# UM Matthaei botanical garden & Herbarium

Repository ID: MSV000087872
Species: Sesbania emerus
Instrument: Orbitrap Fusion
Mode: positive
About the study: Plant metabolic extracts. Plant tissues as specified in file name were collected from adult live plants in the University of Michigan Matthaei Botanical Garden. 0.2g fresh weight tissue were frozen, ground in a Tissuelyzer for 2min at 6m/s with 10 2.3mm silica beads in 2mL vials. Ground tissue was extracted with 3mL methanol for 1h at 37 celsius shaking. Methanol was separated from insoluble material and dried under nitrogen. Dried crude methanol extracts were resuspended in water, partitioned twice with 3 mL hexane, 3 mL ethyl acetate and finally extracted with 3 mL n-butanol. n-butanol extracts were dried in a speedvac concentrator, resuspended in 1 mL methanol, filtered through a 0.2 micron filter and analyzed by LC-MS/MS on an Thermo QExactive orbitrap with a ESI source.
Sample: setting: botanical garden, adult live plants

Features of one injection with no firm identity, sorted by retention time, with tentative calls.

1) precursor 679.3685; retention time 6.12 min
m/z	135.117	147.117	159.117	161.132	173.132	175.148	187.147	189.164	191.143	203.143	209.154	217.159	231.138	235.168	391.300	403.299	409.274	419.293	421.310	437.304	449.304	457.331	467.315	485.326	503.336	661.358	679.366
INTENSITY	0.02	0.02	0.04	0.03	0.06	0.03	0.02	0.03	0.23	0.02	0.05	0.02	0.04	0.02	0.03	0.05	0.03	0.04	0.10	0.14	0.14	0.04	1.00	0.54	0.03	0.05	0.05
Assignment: C36H55O12+; most likely C36H54O12 as [M+H]+. No structure assigned.

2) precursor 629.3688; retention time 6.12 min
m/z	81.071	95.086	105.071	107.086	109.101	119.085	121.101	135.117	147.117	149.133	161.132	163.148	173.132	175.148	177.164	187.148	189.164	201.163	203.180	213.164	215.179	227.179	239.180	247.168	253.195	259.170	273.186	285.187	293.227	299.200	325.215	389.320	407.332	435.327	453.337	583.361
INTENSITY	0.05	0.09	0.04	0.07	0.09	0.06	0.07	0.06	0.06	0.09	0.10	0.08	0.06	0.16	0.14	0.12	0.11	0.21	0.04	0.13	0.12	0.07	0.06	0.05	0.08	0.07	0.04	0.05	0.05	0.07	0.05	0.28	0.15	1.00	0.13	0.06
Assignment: Precursor loses C6H8O6 to 453.337. Best ion formula, uncertain: C36H53O9+.

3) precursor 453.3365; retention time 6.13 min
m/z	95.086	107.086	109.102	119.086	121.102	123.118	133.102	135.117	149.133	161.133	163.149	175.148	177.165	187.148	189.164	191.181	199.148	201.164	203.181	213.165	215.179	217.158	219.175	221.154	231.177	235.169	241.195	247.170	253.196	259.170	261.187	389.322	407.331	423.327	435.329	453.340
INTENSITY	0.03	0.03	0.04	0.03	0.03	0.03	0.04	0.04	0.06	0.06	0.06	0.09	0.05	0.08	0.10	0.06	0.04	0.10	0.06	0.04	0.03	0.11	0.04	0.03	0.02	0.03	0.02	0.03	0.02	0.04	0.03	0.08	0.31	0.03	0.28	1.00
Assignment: Precursor loses CH2O to 423.327, CH2O2 to 407.331, CH2O2 + H2O to 389.322. By mass alone: 163.149 C12H19+, 135.117 C10H15+, 109.102 C8H13+.

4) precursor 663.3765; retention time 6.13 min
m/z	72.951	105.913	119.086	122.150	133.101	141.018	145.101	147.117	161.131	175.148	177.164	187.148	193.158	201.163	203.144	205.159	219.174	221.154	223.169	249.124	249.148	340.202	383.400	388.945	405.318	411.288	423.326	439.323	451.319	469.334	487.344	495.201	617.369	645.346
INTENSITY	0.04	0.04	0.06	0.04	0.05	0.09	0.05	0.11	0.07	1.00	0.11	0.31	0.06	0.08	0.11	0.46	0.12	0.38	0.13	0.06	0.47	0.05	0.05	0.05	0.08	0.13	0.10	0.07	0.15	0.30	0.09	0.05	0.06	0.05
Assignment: Best ion formula, uncertain: C36H55O11+. This scan alone may not settle the call.

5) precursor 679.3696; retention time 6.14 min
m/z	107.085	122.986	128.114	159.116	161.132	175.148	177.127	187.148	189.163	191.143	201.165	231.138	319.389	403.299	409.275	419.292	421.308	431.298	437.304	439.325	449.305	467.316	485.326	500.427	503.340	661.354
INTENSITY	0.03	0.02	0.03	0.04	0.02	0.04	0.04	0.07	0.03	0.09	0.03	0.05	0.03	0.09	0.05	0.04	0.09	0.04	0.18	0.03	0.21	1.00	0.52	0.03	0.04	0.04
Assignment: Fragments: 485.326 C30H45O5+, 467.316 C30H43O4+, 449.305 C30H41O3+, 437.304 C29H41O3+. C36H55O12+; most likely C36H54O12 as [M+H]+. No structure assigned.

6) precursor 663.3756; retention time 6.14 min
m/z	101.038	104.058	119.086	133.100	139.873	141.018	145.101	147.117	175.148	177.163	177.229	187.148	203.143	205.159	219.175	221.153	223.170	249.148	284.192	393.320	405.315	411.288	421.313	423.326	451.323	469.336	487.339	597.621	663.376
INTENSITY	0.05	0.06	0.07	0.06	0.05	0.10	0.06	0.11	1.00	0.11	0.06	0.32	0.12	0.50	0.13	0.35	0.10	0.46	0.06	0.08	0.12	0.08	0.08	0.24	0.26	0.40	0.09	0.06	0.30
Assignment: Best ion formula, uncertain: C36H55O11+. This scan alone may not settle the call.

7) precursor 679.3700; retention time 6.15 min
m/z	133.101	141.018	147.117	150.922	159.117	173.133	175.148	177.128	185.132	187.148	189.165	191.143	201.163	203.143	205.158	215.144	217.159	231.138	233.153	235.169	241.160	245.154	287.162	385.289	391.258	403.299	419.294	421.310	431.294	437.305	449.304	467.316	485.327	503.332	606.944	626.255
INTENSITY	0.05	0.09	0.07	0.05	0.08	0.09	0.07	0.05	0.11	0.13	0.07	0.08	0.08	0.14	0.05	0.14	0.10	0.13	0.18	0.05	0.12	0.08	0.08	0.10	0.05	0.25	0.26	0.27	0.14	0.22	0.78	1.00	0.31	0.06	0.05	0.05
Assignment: C36H55O12+; most likely C36H54O12 as [M+H]+. No structure assigned.

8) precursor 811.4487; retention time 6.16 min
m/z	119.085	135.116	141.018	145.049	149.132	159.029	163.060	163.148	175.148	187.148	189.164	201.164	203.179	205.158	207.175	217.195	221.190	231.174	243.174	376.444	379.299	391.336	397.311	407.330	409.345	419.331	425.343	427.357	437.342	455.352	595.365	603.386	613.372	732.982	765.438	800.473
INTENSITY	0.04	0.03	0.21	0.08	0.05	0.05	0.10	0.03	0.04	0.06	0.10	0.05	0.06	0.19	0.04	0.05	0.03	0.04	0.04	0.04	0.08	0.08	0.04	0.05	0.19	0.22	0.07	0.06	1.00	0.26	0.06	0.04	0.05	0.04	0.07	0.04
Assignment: C42H67O15+; most likely C42H66O15 as [M+H]+. No structure assigned.
Structure candidates for C42H66O15 [M+H]+, most likely first: Azukisaponin III, CC1(C(=O)O)CCC2(C)CCC3(C)C(=CCC4C5(C)CCC(OC6OC(C(=O)O)C(O)C(O)C6OC6OC(CO)C(O)C(O)C6O)C(C)(CO)C5CCC43C)C2C1 (12%) | not listed (88%)

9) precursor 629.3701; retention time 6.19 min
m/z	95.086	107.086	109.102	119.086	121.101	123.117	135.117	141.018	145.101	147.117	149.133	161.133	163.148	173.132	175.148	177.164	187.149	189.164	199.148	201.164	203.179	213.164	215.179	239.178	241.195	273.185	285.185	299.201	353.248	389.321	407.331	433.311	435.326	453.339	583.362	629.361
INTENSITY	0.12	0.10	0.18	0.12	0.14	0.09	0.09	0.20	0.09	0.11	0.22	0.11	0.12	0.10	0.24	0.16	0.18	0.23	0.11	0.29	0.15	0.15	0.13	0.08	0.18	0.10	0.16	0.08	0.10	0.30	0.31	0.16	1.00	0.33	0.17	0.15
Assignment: Precursor loses C6H8O6 to 453.339. Fragments: 435.326 C30H43O2+, 407.331 C29H43O+, 389.321 C29H41+, 201.164 C15H21+. Best ion formula, uncertain: C36H53O9+.

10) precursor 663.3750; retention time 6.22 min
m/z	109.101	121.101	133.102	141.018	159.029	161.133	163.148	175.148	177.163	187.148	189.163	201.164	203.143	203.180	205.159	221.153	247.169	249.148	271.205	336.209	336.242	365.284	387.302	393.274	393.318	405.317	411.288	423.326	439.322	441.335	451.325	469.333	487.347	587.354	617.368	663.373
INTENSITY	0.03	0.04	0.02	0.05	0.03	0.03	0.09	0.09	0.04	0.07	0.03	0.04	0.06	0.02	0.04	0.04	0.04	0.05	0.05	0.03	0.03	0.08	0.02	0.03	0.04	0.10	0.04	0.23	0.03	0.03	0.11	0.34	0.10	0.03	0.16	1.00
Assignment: Precursor loses CH2O2 to 617.368. Fragment formulas: 469.333 C30H45O4+, 423.326 C29H43O2+. C36H55O11+; most likely C36H54O11 as [M+H]+. No structure assigned.

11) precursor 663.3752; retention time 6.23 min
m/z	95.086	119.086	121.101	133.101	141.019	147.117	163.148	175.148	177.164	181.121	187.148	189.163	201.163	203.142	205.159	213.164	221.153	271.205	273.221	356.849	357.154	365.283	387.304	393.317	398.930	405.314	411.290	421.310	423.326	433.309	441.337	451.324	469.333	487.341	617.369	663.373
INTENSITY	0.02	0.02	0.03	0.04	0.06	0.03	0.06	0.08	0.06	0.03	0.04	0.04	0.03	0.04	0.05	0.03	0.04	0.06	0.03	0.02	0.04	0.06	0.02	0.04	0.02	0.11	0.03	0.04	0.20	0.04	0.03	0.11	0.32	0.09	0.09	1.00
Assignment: Precursor loses CH2O2 to 617.369. Assigned ions: 423.326 C29H43O2+, 405.314 C29H41O+. C36H55O11+; most likely C36H54O11 as [M+H]+. No structure assigned.

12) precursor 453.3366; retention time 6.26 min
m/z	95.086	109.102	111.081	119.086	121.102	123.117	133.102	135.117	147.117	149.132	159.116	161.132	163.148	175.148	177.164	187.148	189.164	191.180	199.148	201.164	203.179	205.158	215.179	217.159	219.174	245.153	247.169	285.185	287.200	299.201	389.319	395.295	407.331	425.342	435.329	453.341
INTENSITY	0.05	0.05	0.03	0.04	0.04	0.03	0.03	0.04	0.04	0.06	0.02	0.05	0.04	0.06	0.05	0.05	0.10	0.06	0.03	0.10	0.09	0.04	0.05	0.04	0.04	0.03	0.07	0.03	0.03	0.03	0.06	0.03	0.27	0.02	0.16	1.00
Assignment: Precursor loses CH2O2 to 407.331. By mass alone: 161.132 C12H17+, 149.132 C11H17+, 95.086 C7H11+.

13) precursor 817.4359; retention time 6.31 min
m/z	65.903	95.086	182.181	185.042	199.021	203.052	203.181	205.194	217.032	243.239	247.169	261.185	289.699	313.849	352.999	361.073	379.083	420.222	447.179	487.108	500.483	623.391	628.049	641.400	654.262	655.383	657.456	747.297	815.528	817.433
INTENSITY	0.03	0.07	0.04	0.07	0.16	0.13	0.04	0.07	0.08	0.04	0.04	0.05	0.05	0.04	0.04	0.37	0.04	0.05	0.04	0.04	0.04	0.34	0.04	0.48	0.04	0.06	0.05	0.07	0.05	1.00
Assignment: Precursor loses C6H10O5 to 655.383. [M+Na]+ of C42H66O14; probably Wedelin, CC1(C)CCC2(C(=O)OC3OC(CO)C(O)C(O)C3O)CCC3(C)C(=CCC4C5(C)CCC(OC6OC(C(=O)O)C(O)C(O)C6O)C(C)(C)C5CCC43C)C2C1 or a near isomer. Likely class: Prenol lipids.
Structure candidates for C42H66O14 [M+Na]+, most likely first: Wedelin, CC1(C)CCC2(C(=O)OC3OC(CO)C(O)C(O)C3O)CCC3(C)C(=CCC4C5(C)CCC(OC6OC(C(=O)O)C(O)C(O)C6O)C(C)(C)C5CCC43C)C2C1 (6%) | CC1CCC2(C(=O)OC3OC(CO)C(O)C(O)C3O)CCC3(C)C(=CCC4C5(C)CCC(OC6OC(C(=O)O)C(O)C(O)C6O)C(C)(C)C5CCC43C)C2C1C (4%) | not listed (90%)

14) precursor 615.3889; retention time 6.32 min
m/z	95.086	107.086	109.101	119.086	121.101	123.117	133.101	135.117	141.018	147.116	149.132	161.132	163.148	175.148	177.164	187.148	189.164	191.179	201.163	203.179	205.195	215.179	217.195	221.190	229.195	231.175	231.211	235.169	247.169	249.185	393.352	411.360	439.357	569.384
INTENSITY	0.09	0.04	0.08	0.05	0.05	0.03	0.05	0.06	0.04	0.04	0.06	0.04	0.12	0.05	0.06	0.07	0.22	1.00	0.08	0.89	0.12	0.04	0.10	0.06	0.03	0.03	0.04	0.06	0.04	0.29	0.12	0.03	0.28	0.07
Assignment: Precursor loses C6H8O6 to 439.357. [M+H-H2O]+ of C36H56O9; a weak lead is Calenduloside E, CC1(C)CCC2(C(=O)O)CCC3(C)C(=CCC4C5(C)CCC(OC6OC(C(=O)O)C(O)C(O)C6O)C(C)(C)C5CCC43C)C2C1 or something close to it.
Structure candidates for C36H56O9 [M+H-H2O]+, most likely first: Calenduloside E, CC1(C)CCC2(C(=O)O)CCC3(C)C(=CCC4C5(C)CCC(OC6OC(C(=O)O)C(O)C(O)C6O)C(C)(C)C5CCC43C)C2C1 (59%) | CC1CCC2(C(=O)O)CCC3(C)C(=CCC4C5(C)CCC(OC(=O)C(O)C(O)C(O)C(O)C=O)C(C)(C)C5CCC43C)C2C1C (6%) | CC1(C)CCC2(C(=O)OC3OC(C(=O)O)C(O)C(O)C3O)CCC3(C)C(=CCC4C5(C)CCC(O)C(C)(C)C5CCC43C)C2C1 (in silico) (4%) | not listed (31%)

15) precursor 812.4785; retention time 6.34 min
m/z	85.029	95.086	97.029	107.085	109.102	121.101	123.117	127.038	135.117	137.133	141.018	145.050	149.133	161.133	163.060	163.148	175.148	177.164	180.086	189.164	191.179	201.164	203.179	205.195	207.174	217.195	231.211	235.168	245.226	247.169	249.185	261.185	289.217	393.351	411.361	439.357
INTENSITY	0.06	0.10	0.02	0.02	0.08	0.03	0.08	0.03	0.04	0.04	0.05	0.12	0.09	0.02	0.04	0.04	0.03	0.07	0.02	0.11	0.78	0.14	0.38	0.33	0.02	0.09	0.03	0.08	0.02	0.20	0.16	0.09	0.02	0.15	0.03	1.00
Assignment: [M+NH4]+ of C42H66O14; a weak lead is CC1(C)CCC2(C(=O)O)CCC3(C)C(=CCC4C5(C)CCC(OC6OC(CO)C(O)C(O)C6OC6OC(C(=O)O)C(O)C(O)C6O)C(C)(C)C5CCC43C)C2C1 or something close to it. Likely class: Prenol lipids.
Structure candidates for C42H66O14 [M+NH4]+, most likely first: Calendulaglycoside E, CC1(C)CCC2(C(=O)O)CCC3(C)C(=CCC4C5(C)CCC(OC6OC(C(=O)O)C(OC7OC(CO)C(O)C(O)C7O)C(O)C6O)C(C)(C)C5CCC43C)C2C1 (7%) | CC1(C)CCC2(C(=O)O)CCC3(C)C(=CCC4C5(C)CCC(OC6OC(CO)C(O)C(O)C6OC6OC(C(=O)O)C(O)C(O)C6O)C(C)(C)C5CCC43C)C2C1 (4%) | not listed (89%)

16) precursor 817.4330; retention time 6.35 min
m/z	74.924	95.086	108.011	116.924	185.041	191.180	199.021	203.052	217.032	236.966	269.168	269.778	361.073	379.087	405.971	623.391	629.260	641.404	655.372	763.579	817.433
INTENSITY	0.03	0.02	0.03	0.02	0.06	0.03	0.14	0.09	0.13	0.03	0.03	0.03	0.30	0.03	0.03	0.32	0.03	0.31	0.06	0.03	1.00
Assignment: Precursor loses C6H8O6 to 641.404. [M+Na]+ of C42H66O14; probably Wedelin, CC1(C)CCC2(C(=O)OC3OC(CO)C(O)C(O)C3O)CCC3(C)C(=CCC4C5(C)CCC(OC6OC(C(=O)O)C(O)C(O)C6O)C(C)(C)C5CCC43C)C2C1 or a near isomer. Likely class: Prenol lipids.
Structure candidates for C42H66O14 [M+Na]+, most likely first: Wedelin, CC1(C)CCC2(C(=O)OC3OC(CO)C(O)C(O)C3O)CCC3(C)C(=CCC4C5(C)CCC(OC6OC(C(=O)O)C(O)C(O)C6O)C(C)(C)C5CCC43C)C2C1 (6%) | CC1CCC2(C(=O)OC3OC(CO)C(O)C(O)C3O)CCC3(C)C(=CCC4C5(C)CCC(OC6OC(C(=O)O)C(O)C(O)C6O)C(C)(C)C5CCC43C)C2C1C (4%) | not listed (90%)
